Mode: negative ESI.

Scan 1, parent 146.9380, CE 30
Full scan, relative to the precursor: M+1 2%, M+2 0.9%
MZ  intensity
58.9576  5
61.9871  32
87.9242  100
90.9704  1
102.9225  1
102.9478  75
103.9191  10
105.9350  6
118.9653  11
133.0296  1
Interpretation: Reads as inorganic or metal-containing ion. Retention time: 1065 s.

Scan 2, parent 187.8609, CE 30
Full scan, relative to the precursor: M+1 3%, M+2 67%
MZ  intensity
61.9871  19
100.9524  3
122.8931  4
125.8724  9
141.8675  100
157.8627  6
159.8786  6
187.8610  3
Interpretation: Reads as inorganic or metal-containing ion. Retention time: 1065 s.

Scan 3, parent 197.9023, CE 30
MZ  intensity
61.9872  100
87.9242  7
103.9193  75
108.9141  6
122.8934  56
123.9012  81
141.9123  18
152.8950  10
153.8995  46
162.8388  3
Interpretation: Reads as inorganic or metal-containing ion. The spectrum may be mixed. Retention time: 1065 s.

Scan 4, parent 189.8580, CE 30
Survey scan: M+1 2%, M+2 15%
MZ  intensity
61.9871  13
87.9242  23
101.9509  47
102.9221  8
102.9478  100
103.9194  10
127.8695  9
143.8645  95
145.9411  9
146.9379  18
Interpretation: Reads as inorganic or metal-containing ion. Retention time: 1065 s.

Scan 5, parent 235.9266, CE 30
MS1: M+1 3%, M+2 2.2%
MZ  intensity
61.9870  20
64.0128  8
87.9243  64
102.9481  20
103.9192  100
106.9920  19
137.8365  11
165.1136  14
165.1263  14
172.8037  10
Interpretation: Reads as inorganic or metal-containing ion. Retention time: 1065 s.

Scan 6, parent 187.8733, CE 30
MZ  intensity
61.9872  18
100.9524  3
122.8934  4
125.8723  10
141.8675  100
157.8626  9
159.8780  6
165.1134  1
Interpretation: Reads as inorganic or metal-containing ion. The spectrum may be mixed. Retention time: 1066 s.

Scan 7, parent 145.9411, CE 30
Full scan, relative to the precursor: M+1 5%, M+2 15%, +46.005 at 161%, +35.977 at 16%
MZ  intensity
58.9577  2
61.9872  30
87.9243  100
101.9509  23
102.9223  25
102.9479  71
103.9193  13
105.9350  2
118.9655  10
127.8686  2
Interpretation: Reads as inorganic or metal-containing ion. Retention time: 1066 s.

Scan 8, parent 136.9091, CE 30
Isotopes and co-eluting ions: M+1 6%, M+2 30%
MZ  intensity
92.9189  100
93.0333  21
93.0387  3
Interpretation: Reads as inorganic or metal-containing ion. A better scan would help confirm this. Retention time: 1066 s.

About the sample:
Species: Homo sapiens
Acquired on: Thermo Q Exactive Orbitrap
Run details: method: negative mode, reversed phase; strain: 5637 bladder cancer cell line; material: cultured cells; time: 24 h; treatment: normoxia (control); chromatography: Reversed phase; Acquity UPLC HSS T3 (150 x 2.1mm,1.8um)
Title: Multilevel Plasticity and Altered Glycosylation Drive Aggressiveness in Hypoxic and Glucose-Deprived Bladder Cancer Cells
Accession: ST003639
